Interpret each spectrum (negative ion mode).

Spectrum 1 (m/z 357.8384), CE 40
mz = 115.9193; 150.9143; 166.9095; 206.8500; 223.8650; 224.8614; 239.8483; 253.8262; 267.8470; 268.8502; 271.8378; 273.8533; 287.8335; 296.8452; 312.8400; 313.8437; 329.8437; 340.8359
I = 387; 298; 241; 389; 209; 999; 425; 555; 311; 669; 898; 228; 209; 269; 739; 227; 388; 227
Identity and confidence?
Likely inorganic or metal-containing ion. Estimated probability 0.80. It comes off at 0.8 min.

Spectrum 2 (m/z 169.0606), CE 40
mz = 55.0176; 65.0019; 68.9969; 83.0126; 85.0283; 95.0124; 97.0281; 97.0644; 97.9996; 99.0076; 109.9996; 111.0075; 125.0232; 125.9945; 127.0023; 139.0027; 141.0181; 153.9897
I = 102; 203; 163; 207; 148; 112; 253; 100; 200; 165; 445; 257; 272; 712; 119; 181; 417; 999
annotation = C3H3O-; C4HO-; C3HO2-; C4H3O2- loss of C3H6N2O; C4H5O2- loss of C3H4N2O; C5H3O2- loss of C2H6N2O; C5H5O2- loss of C2H4N2O; C6H9O- loss of CN2O2; C4H2O3-•; C4H3O3- loss of C3H6N2; -; C5H3O3- loss of C2H6N2; C6H5O3- loss of CH4N2; -; -; -; -; -
Which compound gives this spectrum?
Ion formula probably C7H9N2O3-. This spectrum alone may not be enough to confirm it. Estimated probability 0.52. The spectrum may be mixed. It comes off at 0.4 min.

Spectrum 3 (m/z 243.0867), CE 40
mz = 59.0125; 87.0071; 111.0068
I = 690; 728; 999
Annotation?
Ion formula probably C11H15O6-. The spectrum may be mixed. It comes off at 0.5 min.

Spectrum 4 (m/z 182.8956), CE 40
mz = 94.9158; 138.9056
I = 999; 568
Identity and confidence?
Likely inorganic or metal-containing ion. Estimated probability 0.80. It comes off at 0.6 min.

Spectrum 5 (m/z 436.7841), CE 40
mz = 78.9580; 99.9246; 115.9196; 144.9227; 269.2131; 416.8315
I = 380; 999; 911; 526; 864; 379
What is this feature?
Likely inorganic or metal-containing ion. Estimated probability 0.65. The spectrum may be mixed. It comes off at 0.7 min.

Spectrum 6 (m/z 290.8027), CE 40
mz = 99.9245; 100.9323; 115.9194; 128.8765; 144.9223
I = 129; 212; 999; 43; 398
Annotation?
Likely inorganic or metal-containing ion. Estimated probability 0.65. The spectrum may be mixed. It comes off at 0.7 min.

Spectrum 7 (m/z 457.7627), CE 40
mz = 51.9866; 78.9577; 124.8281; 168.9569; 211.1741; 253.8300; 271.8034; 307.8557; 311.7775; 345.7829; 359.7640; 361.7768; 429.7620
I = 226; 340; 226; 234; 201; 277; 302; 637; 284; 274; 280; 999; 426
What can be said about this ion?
Likely inorganic or metal-containing ion. Estimated probability 0.65. It comes off at 0.7 min.

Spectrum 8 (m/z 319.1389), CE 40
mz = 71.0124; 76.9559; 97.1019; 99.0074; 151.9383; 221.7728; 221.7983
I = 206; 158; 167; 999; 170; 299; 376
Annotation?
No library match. No confident formula. The spectrum may be mixed. It comes off at 0.4 min.

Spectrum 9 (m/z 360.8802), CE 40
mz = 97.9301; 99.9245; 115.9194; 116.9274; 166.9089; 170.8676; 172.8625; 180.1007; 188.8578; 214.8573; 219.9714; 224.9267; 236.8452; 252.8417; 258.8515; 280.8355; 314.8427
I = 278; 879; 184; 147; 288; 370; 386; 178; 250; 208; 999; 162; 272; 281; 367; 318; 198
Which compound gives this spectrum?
Likely inorganic or metal-containing ion. Estimated probability 0.65. The spectrum may be mixed. It comes off at 0.7 min.

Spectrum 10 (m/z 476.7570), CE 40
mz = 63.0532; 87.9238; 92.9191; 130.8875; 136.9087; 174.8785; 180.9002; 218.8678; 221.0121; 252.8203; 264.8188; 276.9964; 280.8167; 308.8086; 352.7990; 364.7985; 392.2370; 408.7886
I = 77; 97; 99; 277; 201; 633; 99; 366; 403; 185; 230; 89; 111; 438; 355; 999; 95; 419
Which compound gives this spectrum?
Likely inorganic or metal-containing ion. Estimated probability 0.65. The spectrum may be mixed. It comes off at 0.8 min.

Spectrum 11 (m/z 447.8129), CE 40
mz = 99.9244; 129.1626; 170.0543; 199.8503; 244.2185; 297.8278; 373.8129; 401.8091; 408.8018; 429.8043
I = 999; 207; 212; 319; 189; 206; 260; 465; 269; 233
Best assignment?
Likely inorganic or metal-containing ion. Estimated probability 0.65. It comes off at 0.7 min.

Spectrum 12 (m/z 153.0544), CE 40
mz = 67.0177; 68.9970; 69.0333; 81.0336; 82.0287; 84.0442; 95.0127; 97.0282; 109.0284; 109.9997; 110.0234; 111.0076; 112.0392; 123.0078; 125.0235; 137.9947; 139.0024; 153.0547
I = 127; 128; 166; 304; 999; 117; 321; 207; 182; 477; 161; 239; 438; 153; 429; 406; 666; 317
annotation = C4H3O- loss of C4H6O2; C3HO2- loss of C5H8O; C4H5O- loss of C4H4O2; C5H5O- loss of C3H4O2; -; -; C5H3O2- loss of C3H6O; C5H5O2- loss of C3H4O; C6H5O2- loss of C2H4O; -; -; C5H3O3- loss of C3H6; -; -; C6H5O3- loss of C2H4; -; -; C8H9O3- precursor
Best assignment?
Ion formula probably C8H9O3-. Another ion of the same compound would help confirm this. Estimated probability 0.59. The spectrum may be mixed. It comes off at 0.5 min.

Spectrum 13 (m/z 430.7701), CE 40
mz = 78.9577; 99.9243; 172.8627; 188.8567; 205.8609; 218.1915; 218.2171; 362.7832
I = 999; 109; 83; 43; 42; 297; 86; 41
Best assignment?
Likely inorganic or metal-containing ion. Estimated probability 0.80. The spectrum may be mixed. It comes off at 0.7 min.

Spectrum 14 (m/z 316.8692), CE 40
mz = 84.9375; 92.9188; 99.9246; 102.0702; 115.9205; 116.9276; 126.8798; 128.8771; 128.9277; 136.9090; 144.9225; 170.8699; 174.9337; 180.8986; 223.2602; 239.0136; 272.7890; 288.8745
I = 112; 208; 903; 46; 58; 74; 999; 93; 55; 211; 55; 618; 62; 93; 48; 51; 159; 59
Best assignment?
Likely inorganic or metal-containing ion. Estimated probability 0.80. The spectrum may be mixed. It comes off at 0.7 min.

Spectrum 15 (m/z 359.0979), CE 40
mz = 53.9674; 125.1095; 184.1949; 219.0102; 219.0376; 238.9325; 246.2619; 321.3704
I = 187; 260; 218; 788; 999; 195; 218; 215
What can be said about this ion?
Ion formula probably C15H19O10-. Another ion of the same compound would help confirm this. Some main peaks are unassigned, so the spectrum may be mixed. It comes off at 0.4 min.

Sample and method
Sample origin: Edwardsiella tarda
MS platform: Agilent 6470A
This injection: treatment: control (no arginine); time: 5 h; medium: M9 minimal medium; strain: ATCC 15947; material: Bacterial cells; sample source: Wild-type
Dataset: Impact of Exogenous Arginine Addition on the Bacterial Metabolome
